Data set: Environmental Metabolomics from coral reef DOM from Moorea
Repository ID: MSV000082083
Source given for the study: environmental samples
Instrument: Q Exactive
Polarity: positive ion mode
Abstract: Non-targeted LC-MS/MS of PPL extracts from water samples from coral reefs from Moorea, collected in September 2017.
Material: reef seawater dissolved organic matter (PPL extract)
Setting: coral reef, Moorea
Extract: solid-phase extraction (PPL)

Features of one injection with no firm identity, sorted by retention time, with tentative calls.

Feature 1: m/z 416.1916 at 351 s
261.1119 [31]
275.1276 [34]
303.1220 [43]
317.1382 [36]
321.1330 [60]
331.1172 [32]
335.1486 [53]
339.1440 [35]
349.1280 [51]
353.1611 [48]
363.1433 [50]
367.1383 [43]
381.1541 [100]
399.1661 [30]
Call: Formula: undetermined. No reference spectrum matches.

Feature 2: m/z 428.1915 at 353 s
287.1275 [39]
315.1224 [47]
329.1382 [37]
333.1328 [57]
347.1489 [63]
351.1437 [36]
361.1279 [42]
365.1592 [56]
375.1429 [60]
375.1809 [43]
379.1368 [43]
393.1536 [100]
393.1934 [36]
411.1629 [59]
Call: Formula: undetermined. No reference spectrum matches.

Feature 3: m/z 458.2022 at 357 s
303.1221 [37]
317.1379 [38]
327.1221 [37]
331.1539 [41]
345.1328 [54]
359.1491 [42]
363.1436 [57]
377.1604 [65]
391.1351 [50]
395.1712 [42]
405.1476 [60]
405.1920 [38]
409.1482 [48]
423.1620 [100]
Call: Formula: undetermined. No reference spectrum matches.

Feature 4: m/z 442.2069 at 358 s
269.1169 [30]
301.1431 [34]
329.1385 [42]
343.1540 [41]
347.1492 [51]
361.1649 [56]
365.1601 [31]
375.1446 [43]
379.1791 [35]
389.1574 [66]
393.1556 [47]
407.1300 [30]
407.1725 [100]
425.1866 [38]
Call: Formula: undetermined. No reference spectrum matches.

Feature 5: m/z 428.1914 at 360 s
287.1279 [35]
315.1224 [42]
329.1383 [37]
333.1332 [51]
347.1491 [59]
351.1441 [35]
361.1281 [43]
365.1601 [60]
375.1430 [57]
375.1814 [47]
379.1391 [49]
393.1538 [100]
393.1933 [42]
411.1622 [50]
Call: Formula: undetermined. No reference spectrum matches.

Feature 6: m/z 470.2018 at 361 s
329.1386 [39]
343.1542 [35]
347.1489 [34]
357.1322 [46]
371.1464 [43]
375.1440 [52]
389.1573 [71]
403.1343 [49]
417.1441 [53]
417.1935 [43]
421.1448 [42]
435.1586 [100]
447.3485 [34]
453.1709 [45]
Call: Formula: undetermined. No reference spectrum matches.

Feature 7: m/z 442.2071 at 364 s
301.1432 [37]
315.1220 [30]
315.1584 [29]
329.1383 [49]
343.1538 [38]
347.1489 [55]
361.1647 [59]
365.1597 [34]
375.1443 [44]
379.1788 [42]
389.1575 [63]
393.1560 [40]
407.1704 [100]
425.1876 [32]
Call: Formula: undetermined. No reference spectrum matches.

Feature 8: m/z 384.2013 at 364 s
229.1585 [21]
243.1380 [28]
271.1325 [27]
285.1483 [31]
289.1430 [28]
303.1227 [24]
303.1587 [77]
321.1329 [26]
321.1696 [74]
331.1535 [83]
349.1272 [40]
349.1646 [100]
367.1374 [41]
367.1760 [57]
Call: Formula: undetermined. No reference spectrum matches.

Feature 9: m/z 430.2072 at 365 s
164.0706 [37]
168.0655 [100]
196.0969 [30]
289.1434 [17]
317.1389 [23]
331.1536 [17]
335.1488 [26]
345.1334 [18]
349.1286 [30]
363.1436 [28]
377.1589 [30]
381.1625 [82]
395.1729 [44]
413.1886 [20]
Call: Small ions: 168.0655 C8H10NO3+. Formula: undetermined. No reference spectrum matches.

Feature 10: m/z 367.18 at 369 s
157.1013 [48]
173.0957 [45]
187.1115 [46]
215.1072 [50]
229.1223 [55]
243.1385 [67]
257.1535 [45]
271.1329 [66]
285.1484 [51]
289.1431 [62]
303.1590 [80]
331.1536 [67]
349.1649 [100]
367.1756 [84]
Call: Reads as calcium adduct ion (CaC18H31O5+). Estimated probability 0.54.

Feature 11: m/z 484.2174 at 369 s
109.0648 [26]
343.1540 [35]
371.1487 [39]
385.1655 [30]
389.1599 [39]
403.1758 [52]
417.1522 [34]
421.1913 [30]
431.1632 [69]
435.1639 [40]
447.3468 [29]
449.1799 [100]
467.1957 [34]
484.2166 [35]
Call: Small ions: 109.0648 C7H9O+. Formula: undetermined. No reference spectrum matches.

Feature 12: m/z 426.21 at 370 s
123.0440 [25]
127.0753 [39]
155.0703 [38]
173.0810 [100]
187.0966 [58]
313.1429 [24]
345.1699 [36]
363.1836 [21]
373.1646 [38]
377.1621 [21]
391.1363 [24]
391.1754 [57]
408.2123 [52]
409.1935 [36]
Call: Small ions: 173.0810 C8H13O4+, 155.0703 C8H11O3+, 127.0753 C7H11O2+, 123.0440 C7H7O2+. Formula: undetermined. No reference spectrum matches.

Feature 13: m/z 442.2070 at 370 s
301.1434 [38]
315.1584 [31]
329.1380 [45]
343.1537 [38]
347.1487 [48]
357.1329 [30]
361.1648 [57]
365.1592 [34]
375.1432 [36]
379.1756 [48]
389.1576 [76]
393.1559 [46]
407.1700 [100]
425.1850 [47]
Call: Formula: undetermined. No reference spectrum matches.

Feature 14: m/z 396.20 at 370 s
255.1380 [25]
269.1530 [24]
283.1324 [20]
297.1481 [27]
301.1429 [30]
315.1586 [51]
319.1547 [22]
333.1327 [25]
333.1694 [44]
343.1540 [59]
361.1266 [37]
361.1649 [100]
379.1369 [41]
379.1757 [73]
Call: Formula: undetermined. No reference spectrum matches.

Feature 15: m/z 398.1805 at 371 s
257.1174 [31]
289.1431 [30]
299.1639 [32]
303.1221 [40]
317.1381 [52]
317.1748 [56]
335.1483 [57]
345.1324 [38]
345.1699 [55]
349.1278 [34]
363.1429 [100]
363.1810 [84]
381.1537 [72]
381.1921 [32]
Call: Formula: undetermined. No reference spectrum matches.

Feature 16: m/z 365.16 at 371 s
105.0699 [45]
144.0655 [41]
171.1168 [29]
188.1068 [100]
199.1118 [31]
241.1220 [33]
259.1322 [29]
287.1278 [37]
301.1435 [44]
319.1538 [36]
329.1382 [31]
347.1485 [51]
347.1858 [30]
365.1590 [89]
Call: Small ions: 171.1168 C13H15+, 144.0655 C6H10NO3+, 105.0699 C8H9+. Formula: undetermined. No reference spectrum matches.

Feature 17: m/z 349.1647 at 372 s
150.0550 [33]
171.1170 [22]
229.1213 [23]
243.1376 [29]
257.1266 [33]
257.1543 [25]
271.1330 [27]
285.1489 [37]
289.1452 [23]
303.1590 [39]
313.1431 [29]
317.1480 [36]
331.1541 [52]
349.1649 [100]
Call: Small ions: 171.1170 C13H15+. Formula: undetermined. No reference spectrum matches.

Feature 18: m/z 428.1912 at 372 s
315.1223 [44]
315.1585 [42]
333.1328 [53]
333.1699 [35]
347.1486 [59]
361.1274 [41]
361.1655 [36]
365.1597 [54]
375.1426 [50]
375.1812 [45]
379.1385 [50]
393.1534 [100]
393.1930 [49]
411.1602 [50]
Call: Formula: undetermined. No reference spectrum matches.

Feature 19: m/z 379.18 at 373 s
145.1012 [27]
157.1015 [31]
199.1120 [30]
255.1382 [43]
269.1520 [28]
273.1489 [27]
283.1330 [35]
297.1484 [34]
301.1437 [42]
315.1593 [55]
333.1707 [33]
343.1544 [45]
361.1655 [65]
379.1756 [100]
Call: Reads as calcium adduct ion (CaC16H34NO4Cl+). Estimated probability 0.53.

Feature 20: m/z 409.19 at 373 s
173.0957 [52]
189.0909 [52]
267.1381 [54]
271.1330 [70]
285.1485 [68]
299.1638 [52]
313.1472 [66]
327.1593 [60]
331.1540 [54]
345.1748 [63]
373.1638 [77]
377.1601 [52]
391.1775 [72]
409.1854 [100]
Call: Reads as calcium adduct ion (CaC17H36NO5Cl+). A better scan would help confirm this. Estimated probability 0.79.

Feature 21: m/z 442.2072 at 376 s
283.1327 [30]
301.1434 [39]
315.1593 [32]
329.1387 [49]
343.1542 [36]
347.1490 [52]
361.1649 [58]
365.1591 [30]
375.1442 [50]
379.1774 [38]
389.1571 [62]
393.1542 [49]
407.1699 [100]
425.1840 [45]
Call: Formula: undetermined. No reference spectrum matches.

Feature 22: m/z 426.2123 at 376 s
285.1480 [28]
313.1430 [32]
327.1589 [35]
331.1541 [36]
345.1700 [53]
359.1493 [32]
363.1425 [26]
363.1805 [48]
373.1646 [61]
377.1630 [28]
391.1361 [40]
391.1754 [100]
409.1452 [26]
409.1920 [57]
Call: Formula: undetermined. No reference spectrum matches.

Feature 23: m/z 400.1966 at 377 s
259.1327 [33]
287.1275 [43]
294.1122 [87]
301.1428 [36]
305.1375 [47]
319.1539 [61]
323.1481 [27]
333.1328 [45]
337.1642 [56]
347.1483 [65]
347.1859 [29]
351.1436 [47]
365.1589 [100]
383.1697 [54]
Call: Formula: undetermined. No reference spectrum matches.

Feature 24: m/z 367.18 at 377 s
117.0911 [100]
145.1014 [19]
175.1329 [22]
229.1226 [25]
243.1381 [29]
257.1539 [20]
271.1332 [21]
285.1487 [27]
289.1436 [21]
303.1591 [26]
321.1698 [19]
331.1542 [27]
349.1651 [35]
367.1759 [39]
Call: Small ions: 145.1014 C11H13+, 117.0911 C6H13O2+. Formula: undetermined. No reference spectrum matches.

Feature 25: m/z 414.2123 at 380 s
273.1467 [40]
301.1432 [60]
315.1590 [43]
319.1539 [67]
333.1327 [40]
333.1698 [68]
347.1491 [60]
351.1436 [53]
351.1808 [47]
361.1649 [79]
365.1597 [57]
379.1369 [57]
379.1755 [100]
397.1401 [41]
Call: Formula: undetermined. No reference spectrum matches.

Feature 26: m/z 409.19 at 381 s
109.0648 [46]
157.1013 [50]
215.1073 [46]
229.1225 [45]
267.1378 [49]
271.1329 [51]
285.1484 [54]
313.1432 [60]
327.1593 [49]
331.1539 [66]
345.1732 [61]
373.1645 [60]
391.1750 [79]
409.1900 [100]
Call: Reads as calcium adduct ion (CaC17H36NO5Cl+). Estimated probability 0.63.

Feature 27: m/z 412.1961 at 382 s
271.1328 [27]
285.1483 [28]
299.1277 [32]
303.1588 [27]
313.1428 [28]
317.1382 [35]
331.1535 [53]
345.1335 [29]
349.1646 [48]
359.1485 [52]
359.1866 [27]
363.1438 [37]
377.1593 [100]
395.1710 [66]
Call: Formula: undetermined. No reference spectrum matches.

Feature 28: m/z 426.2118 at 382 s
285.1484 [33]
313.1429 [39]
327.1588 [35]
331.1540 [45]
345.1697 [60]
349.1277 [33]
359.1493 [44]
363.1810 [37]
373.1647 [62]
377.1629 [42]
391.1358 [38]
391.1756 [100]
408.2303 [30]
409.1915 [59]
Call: Formula: undetermined. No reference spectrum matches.

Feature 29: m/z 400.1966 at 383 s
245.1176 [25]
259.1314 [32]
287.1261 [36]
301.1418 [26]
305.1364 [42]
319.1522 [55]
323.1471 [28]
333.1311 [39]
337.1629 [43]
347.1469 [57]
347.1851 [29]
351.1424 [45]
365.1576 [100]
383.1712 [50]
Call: Formula: undetermined. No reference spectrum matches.
